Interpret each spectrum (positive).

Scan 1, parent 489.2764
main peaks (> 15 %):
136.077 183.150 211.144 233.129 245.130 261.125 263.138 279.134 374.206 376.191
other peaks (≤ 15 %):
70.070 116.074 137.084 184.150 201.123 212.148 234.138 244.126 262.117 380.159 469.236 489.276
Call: Likely formula C25H36N4O6 ([M+H]+, ion C25H37N4O6+). This scan alone may not settle the call. (p = 0.70). Eluted at 150 s.
Possible structures for C25H36N4O6 [M+H]+ (probability): CC(C)CC(N)C(=O)N1CCCC1C(=O)NC(Cc1ccc(O)cc1)C(=O)N1CCCC1C(=O)O (21%); CCC(C)C(N)C(=O)N1CCCC1C(=O)NC(Cc1ccc(O)cc1)C(=O)N1CCCC1C(=O)O (in silico) (3%); something else (76%)

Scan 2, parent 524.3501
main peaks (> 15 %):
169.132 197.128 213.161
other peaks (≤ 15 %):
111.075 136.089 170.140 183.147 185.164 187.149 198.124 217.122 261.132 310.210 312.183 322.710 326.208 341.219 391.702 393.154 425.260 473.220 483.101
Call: Likely formula C26H45N5O6 ([M+H]+, ion C26H46N5O6+). This scan alone may not settle the call. (p = 0.79). Eluted at 160 s.
Possible structures for C26H45N5O6 [M+H]+ (probability): CC(C)CC(NC(=O)C(N)C(C)C)C(=O)N1CCCC1C(=O)NC(C(=O)N1CCCC1C(=O)O)C(C)C (43%); something else (57%)

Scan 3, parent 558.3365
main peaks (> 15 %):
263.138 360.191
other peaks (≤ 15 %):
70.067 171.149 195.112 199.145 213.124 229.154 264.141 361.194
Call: [M+H]+ of C29H43N5O6; probably CC(C)C(N)C(=O)NC(C(=O)N1CCCC1C(=O)N1CCCC1C(=O)NC(Cc1ccccc1)C(=O)O)C(C)C or a near isomer. (p = 0.77). Eluted at 164 s.
Possible structures for C29H43N5O6 [M+H]+ (probability): CC(C)C(N)C(=O)NC(C(=O)N1CCCC1C(=O)N1CCCC1C(=O)NC(Cc1ccccc1)C(=O)O)C(C)C (77%); something else (23%)

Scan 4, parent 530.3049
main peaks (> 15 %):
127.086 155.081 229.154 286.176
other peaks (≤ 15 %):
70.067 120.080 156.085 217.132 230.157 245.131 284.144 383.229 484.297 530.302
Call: Main product ions: 286.176 C13H24N3O4+, 229.154 C11H21N2O3+, 217.132 C13H17N2O+, 155.081 C7H11N2O2+, 127.086 C6H11N2O+, 120.080 C8H10N+. [M+H]+ of C27H39N5O6; a weak lead is CCC(C)C(NC(=O)C1CCCN1C(=O)CNC(=O)C1CCCN1C(=O)C(N)Cc1ccccc1)C(=O)O or something close to it. (p = 0.52). Eluted at 166 s.
Possible structures for C27H39N5O6 [M+H]+ (probability): CCC(C)C(NC(=O)C1CCCN1C(=O)CNC(=O)C1CCCN1C(=O)C(N)Cc1ccccc1)C(=O)O (36%); CC(C)CC(NC(=O)C1CCCN1C(=O)CNC(=O)C1CCCN1C(=O)C(N)Cc1ccccc1)C(=O)O (in silico) (8%); CCC(C)C(NC(=O)C1CCCN1C(=O)C(Cc1ccccc1)NC(=O)C1CCCN1C(=O)CN)C(=O)O (4%); something else (52%)

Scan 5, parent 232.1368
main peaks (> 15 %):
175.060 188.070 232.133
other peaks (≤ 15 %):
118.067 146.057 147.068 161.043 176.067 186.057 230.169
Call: Probably not a sample metabolite as such: calcium adduct ion, CaC13H22N+. This scan alone may not settle the call. (p = 0.64). Eluted at 213 s.

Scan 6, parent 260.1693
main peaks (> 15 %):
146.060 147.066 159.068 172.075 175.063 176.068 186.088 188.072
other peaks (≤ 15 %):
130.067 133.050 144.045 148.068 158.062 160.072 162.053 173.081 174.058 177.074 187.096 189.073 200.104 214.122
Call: Probably not a sample metabolite as such: calcium adduct ion, CaC15H26N+. (p = 0.82). Eluted at 227 s.

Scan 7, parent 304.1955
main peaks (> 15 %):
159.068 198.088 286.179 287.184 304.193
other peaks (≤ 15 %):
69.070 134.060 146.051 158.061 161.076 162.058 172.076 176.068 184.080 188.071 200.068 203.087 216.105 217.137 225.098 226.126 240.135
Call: Main product ions: 286.179 C18H24NO2+, 172.076 C11H10NO+, 134.060 C8H8NO+, 69.070 C5H9+. Tentative composition C18H26NO3+. (p = 0.61). Eluted at 240 s.

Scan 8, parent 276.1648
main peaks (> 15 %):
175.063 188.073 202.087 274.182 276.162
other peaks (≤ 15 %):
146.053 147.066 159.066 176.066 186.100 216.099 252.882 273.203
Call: Probably not a sample metabolite as such: calcium adduct ion, CaC15H26NO+. This scan alone may not settle the call. (p = 0.66). Eluted at 257 s.

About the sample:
Organism: Pseudomonas aeruginosa
Mass spectrometer: microTOF LC
Study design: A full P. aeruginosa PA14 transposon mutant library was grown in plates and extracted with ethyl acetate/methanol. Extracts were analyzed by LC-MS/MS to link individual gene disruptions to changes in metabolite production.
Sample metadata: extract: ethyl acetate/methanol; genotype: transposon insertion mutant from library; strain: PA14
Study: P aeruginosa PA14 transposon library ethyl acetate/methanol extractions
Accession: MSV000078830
